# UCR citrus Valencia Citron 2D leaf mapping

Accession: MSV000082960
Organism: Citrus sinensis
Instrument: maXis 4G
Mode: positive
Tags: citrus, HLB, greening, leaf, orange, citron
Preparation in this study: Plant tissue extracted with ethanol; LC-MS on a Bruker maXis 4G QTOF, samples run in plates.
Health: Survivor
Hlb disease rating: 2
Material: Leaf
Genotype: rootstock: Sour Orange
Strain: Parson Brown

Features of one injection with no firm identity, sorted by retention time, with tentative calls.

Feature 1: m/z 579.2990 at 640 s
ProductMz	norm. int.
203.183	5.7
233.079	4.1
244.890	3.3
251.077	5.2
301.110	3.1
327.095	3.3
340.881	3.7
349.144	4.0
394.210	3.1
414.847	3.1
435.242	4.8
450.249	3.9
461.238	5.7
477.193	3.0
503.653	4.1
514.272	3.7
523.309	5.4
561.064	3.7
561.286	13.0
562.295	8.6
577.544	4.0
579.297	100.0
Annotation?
Mass differences fit H2O to 561.286. No confident formula. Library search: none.

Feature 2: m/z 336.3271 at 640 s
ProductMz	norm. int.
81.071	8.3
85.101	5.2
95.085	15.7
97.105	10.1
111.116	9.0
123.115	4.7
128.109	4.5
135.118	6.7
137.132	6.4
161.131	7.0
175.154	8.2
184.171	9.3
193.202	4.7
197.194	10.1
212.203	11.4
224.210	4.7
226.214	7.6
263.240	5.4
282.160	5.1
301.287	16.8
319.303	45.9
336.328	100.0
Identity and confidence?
Composition C22H42NO+; not identified further. A better scan would help confirm this.

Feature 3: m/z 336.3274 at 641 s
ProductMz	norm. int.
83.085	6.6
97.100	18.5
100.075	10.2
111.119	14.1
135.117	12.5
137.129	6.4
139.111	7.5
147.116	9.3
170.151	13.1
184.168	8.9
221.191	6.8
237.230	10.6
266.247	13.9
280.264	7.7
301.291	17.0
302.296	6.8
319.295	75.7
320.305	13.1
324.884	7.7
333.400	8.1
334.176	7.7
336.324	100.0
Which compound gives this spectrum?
Composition C22H42NO+; not identified further. A better scan would help confirm this.

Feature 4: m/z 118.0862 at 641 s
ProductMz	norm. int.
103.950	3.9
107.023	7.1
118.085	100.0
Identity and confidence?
Composition C5H12NO2+; not identified further. A better scan would help confirm this.

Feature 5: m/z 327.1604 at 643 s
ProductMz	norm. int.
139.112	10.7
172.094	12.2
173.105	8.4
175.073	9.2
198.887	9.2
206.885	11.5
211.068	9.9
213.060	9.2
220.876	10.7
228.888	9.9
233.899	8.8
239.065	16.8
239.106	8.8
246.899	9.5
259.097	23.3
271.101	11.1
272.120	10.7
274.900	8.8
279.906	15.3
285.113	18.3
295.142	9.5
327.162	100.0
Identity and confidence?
Ion formula probably C20H23O4+. A better scan would help confirm this.

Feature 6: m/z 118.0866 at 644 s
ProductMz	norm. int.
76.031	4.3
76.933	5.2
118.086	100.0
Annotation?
Composition C5H12NO2+; not identified further. A better scan would help confirm this.

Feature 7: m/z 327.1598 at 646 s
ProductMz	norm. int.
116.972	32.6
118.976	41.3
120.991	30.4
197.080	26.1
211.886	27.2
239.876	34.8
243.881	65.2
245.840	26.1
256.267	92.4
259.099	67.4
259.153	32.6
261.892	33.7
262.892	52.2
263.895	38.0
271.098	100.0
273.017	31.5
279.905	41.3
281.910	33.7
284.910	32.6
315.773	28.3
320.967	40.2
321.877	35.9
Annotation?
Mass differences fit C4H8 to 271.098. No confident formula. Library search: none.

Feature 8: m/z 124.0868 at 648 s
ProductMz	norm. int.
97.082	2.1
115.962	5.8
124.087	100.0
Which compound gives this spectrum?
Composition C6H10N3+; not identified further. A better scan would help confirm this.

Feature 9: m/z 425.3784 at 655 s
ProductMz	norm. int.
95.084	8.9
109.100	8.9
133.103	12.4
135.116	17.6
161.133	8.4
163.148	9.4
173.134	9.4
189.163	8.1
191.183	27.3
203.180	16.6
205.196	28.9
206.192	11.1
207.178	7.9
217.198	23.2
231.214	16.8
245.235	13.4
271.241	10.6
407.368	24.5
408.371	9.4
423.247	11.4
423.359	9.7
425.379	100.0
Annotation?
Composition C30H49O+; not identified further.

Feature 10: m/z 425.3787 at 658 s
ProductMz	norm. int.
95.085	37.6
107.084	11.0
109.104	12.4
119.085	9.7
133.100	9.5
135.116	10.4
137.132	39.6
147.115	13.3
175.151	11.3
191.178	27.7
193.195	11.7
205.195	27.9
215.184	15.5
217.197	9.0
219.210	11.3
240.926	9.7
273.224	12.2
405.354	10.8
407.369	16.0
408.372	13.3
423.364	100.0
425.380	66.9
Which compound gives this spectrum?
Composition C30H49O+; not identified further.
Peak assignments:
95.085: C7H11+
107.084: C8H11+
119.085: C9H11+
133.100: C10H13+
135.116: C10H15+
137.132: C10H17+
147.115: C11H15+
191.178: C14H23+
193.195: C14H25+
205.195: C15H25+
217.197: C16H25+
219.210: C16H27+
407.369: C30H47+ loss of H2O
425.380: precursor

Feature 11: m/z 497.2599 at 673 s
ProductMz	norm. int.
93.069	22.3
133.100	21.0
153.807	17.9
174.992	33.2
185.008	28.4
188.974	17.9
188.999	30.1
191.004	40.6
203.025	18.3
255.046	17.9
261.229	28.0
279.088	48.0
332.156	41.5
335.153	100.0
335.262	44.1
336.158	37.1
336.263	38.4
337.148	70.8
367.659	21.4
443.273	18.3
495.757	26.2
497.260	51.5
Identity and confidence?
No confident formula. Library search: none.

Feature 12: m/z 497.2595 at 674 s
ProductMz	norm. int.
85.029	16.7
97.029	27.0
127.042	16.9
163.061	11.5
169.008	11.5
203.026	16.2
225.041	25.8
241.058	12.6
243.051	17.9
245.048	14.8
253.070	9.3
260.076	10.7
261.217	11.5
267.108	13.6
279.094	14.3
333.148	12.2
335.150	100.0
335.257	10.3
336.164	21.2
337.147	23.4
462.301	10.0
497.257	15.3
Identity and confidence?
By mass alone: 85.029 C4H5O2+. No confident formula. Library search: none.

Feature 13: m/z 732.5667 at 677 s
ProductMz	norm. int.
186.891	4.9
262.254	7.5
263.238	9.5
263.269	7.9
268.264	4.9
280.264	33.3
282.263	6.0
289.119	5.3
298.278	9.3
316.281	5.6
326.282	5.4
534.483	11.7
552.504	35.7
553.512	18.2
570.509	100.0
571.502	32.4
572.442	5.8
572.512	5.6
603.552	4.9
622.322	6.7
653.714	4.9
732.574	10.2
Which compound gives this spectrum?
Tentatively the lipid HexCer 34:1;O4 (C40H77NO10, [M+H]+).
Peak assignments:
262.254: C18H32N+
263.238: C18H31O+
268.264: C17H34NO+
280.264: C18H34NO+
534.483: C34H64NO3+ loss of C6H14O7
570.509: C34H68NO5+ loss of C6H10O5
603.552: C36H75O6+ loss of C4H3NO4

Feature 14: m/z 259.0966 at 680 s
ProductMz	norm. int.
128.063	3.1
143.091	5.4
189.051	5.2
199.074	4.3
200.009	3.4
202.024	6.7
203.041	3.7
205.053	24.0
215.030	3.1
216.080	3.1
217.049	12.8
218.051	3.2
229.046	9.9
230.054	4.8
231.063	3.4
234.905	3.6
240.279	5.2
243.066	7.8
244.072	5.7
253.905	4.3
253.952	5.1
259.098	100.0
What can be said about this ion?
C15H15O4+; most likely C15H14O4 as [M+H]+. No structure assigned.

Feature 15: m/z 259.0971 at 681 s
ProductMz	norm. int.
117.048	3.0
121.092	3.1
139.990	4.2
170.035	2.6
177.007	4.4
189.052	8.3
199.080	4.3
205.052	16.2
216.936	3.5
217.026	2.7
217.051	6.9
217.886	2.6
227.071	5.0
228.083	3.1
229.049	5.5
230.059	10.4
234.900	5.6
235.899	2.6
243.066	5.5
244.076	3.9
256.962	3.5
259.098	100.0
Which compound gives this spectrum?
Composition C15H15O4+; not identified further.

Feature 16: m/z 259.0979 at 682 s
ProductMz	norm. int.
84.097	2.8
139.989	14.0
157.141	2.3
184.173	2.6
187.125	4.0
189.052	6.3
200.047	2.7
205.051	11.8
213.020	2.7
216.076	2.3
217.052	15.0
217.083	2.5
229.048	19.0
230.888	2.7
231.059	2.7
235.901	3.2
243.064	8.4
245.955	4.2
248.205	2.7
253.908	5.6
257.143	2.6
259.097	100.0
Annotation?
Ion formula probably C15H15O4+.

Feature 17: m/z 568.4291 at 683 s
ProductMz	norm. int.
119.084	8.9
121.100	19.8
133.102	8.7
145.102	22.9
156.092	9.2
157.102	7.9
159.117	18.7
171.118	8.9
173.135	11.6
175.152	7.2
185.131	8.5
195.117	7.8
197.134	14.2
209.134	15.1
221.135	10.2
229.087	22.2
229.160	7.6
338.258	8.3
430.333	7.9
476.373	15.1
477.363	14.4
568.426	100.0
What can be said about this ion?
Mass differences fit C3H9NO2 to 477.363. By mass alone: 159.117 C12H15+, 157.102 C12H13+, 145.102 C11H13+, 133.102 C10H13+. No confident formula. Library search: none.

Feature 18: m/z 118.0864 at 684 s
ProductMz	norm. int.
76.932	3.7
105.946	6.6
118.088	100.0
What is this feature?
Ion formula probably C5H12NO2+. A better scan would help confirm this.

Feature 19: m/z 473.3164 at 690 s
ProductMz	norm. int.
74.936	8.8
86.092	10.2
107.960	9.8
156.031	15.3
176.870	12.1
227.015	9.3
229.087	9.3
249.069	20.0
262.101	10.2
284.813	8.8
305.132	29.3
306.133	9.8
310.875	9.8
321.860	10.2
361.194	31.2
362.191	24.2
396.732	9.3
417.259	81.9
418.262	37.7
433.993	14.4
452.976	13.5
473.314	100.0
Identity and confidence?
Composition C29H46O3P+; not identified further. A better scan would help confirm this.

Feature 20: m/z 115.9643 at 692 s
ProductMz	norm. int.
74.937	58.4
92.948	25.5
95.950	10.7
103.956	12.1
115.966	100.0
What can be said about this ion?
Likely inorganic or metal-containing ion. A better scan would help confirm this.

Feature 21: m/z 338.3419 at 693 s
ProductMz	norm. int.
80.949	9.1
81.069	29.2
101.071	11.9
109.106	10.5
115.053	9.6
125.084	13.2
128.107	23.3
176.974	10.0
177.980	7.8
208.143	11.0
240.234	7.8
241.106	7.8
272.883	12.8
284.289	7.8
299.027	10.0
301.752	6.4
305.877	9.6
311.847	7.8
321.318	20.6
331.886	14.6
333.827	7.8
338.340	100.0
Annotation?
Ion formula probably C22H44NO+.

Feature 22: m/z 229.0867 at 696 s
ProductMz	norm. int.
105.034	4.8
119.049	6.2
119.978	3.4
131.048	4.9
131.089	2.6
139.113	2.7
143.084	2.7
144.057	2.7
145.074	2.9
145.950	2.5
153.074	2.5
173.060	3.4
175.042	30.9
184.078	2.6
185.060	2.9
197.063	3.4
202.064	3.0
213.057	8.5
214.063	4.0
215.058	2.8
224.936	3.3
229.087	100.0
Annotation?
Ion formula probably C14H13O3+.
